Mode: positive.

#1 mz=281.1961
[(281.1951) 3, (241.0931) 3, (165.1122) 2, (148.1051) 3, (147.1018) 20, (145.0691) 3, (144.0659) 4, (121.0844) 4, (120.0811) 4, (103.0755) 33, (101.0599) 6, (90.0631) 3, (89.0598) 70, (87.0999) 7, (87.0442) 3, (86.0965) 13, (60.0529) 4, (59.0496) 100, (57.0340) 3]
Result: Low-mass fragments fit 147.1018 C7H15O3+, 103.0755 C5H11O2+, 89.0598 C4H9O2+, 86.0965 C5H12N+, 59.0496 C3H7O+. Possible markers: 89.0598 (polyethylene glycol unit). Formula: undetermined. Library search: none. Elutes at 2.6 min.

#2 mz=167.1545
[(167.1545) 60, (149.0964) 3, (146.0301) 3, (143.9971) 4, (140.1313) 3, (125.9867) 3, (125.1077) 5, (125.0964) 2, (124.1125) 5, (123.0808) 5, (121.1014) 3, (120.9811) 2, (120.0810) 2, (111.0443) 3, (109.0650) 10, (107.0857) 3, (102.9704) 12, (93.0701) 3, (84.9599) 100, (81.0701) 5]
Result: Best ion formula, uncertain: C10H19N2+. This spectrum alone may not be enough to confirm it. Some main peaks are unassigned, so the spectrum may be mixed. Elutes at 2.8 min.

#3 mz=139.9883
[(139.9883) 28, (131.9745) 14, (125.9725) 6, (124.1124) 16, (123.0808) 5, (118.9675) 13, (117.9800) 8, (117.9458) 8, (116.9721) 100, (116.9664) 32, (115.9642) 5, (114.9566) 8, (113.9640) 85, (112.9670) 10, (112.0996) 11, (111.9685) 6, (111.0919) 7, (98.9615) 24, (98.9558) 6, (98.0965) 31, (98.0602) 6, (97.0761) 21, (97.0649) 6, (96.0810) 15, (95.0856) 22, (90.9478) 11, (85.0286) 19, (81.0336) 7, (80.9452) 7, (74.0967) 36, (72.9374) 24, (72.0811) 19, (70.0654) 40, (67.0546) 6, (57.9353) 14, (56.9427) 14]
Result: Reads as inorganic or metal-containing ion. Confidence 0.80. Elutes at 2.8 min.

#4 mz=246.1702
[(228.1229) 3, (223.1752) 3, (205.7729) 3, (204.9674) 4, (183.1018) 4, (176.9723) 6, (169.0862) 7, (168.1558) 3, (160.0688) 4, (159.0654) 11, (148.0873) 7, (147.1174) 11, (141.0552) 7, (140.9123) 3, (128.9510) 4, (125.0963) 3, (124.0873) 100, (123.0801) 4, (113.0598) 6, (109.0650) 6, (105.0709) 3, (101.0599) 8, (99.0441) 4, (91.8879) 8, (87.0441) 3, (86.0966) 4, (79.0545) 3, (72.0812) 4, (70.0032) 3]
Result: Best ion formula, uncertain: C12H24NO4+. Elutes at 2.6 min.

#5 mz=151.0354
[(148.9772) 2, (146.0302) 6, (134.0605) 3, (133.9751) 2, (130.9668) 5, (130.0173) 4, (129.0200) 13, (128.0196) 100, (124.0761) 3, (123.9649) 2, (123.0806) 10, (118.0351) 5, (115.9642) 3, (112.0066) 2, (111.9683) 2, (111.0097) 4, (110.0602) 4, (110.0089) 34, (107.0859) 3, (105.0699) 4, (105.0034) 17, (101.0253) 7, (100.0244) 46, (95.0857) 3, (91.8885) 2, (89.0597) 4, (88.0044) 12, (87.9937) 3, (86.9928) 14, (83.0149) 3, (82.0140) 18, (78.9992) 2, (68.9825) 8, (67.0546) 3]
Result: Probably not a sample metabolite as such: magnesium adduct ion, MgC5H7N2O2+. Confidence 0.79. Elutes at 2.7 min.

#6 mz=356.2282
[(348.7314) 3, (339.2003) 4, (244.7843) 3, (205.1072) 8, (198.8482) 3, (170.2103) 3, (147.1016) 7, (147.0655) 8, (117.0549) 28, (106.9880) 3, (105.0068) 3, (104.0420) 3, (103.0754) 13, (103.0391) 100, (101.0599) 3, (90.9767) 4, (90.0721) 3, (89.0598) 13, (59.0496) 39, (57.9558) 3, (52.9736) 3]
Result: [M+NH4]+ of C15H30O8; a weak lead is CCOC(=O)COCCOCCOCCOCCOCCOC or something close to it. Likely class: Carboxylic acids and derivatives. Confidence 0.51. Elutes at 2.8 min.
Possible structures for C15H30O8 [M+NH4]+ (probability): CCOCCOCCOCCOCCOCCOCC(=O)OC (6%) | CCOC(=O)COCCOCCOCCOCCOCCOC (6%) | not listed (88%)
Peaks: m/z 147.1016 C7H15O3+ | m/z 147.0655 C6H11O4+ | m/z 117.0549 C5H9O3+ | m/z 103.0754 C5H11O2+ | m/z 103.0391 C4H7O3+ | m/z 89.0598 C4H9O2+ | m/z 59.0496 C3H7O+

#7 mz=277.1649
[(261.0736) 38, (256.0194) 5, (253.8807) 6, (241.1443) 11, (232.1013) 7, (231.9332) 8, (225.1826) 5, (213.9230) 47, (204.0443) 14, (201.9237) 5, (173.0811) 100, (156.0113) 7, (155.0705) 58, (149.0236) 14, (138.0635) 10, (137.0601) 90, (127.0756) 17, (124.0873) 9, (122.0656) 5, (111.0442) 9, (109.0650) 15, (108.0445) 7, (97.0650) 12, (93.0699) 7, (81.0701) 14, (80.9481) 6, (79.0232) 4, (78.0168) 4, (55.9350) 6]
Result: Best ion formula, uncertain: C13H25O6+. Confidence 0.82. Elutes at 2.8 min.
Peaks: m/z 241.1443 C13H21O4+ (2 H2O lost) | m/z 173.0811 C8H13O4+ (C5H12O2 lost) | m/z 137.0601 C8H9O2+ (C5H16O4 lost) | m/z 127.0756 C7H11O2+ (C6H14O4 lost) | m/z 111.0442 C6H7O2+ (C7H18O4 lost) | m/z 109.0650 C7H9O+ (C6H16O5 lost) | m/z 97.0650 C6H9O+ (C7H16O5 lost) | m/z 93.0699 C7H9+ (C6H16O6 lost) | m/z 81.0701 C6H9+ (C7H16O6 lost)

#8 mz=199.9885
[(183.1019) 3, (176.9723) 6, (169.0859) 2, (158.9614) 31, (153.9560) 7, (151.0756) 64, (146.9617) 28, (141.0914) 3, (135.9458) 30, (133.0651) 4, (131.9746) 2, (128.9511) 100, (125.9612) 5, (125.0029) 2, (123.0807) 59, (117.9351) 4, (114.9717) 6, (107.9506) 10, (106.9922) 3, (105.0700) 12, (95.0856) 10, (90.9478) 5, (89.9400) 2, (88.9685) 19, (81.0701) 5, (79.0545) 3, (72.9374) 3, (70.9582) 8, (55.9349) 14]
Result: Probably not a sample metabolite as such: iron adduct ion, FeC5H8N2O3+. Confidence 0.96. Elutes at 2.6 min.

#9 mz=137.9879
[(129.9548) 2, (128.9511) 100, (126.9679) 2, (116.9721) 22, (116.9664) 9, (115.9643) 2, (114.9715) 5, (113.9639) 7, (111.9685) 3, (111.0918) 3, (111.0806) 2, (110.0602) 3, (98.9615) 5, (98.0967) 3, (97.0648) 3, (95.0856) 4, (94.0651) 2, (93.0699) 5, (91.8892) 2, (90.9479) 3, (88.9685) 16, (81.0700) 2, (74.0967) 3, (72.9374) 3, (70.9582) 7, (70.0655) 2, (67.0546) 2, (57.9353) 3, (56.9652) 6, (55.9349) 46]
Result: Reads as inorganic or metal-containing ion. Confidence 0.80. Elutes at 2.8 min.

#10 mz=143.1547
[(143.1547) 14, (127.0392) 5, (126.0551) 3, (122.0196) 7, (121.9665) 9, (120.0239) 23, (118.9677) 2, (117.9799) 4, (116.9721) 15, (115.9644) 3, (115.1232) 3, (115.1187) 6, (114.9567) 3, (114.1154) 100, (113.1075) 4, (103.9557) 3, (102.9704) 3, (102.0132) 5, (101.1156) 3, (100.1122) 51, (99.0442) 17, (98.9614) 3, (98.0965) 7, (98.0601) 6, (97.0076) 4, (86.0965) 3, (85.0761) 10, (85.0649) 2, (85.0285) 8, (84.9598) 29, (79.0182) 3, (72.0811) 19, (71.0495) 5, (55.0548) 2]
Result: Ion C8H19N2+, likely [M+H]+ of C8H18N2; structure open. Confidence 0.85. Elutes at 2.7 min.
Peaks: m/z 143.1547 C8H19N2+ (precursor) | m/z 100.1122 C6H14N+ (C2H5N lost) | m/z 98.0965 C6H12N+ (C2H7N lost) | m/z 85.0761 C4H9N2+ (C4H10 lost) | m/z 72.0811 C4H10N+ (C4H9N lost)

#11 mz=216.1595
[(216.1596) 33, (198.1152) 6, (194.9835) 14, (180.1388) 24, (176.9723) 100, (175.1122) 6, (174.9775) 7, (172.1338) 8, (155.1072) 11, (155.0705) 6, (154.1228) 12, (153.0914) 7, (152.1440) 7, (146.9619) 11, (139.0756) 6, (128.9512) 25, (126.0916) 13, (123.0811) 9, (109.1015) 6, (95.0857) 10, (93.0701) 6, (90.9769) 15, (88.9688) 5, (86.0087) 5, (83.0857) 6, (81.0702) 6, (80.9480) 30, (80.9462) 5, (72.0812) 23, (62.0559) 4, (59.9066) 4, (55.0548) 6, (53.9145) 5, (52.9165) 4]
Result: Best ion formula, uncertain: C11H22NO3+. Some main peaks are unassigned, so the spectrum may be mixed. Elutes at 2.5 min.

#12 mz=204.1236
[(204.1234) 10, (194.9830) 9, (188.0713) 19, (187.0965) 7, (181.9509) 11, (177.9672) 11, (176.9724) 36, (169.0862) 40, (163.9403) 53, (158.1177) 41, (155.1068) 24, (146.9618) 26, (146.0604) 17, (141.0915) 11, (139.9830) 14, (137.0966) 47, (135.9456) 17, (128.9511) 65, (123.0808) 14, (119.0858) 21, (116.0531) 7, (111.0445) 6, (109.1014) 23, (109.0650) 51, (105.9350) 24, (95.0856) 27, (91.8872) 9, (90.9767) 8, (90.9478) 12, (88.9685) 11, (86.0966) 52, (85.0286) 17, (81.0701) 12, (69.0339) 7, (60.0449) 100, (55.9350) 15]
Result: Composition C9H18NO4+; not identified further. A better scan would help confirm this. Elutes at 2.5 min.

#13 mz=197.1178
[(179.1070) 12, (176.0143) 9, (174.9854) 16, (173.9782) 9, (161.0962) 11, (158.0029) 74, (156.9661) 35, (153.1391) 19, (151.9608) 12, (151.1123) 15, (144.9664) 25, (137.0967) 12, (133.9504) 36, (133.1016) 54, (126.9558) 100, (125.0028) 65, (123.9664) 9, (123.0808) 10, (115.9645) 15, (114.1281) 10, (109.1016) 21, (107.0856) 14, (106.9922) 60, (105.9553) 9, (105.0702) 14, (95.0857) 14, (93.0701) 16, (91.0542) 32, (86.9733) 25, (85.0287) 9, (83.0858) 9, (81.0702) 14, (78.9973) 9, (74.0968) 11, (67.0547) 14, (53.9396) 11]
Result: Best ion formula, uncertain: C11H17O3+. Some main peaks are unassigned, so the spectrum may be mixed. Elutes at 2.8 min.

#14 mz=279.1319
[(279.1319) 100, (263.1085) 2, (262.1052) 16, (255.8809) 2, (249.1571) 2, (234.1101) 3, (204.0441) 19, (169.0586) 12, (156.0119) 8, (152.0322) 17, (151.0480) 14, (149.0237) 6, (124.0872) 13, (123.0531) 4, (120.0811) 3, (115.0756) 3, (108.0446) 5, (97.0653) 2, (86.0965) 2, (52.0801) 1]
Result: Ion C12H20N2NaO4+, likely [M+Na]+ of C12H20N2O4; structure open. Likely class: Carboxylic acids and derivatives. This ion alone may not settle the call. Confidence 0.88. Elutes at 2.6 min.
Peaks: m/z 279.1319 C12H20N2NaO4+ (precursor) | m/z 262.1052 C12H17NNaO4+ (NH3 lost) | m/z 234.1101 C11H17NNaO3+ (CH3NO lost) | m/z 169.0586 C5H10N2NaO3+ (C7H10O lost) | m/z 152.0322 C5H7NNaO3+ (C7H13NO lost) | m/z 151.0480 C5H8N2NaO2+ (C7H12O2 lost) | m/z 149.0237 C8H5O3+ (C4H15N2NaO lost) | m/z 123.0531 C4H8N2NaO+ (C8H12O3 lost) | m/z 120.0811 C8H10N+ (C4H10NNaO4 lost) | m/z 115.0756 C6H11O2+ (C6H9N2NaO2 lost) | m/z 108.0446 C6H6NO+ (C6H14NNaO3 lost) | m/z 97.0653 C6H9O+ (C6H11N2NaO3 lost) | m/z 86.0965 C5H12N+ (C7H8NNaO4 lost)

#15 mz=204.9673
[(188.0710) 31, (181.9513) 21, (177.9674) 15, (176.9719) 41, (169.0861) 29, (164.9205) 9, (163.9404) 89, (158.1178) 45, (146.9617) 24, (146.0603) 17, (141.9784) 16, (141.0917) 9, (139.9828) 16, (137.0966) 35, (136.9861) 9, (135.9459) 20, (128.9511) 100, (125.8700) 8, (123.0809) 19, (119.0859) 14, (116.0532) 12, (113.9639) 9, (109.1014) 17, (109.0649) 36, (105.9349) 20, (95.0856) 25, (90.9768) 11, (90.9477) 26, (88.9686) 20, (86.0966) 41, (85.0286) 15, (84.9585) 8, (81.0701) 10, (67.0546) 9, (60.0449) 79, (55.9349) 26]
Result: Probably not a sample metabolite as such: iron adduct ion, FeC4H7NO5+. Confidence 0.93. Elutes at 2.5 min.

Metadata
Organism: Homo sapiens
Acquired on: Q Exactive
Study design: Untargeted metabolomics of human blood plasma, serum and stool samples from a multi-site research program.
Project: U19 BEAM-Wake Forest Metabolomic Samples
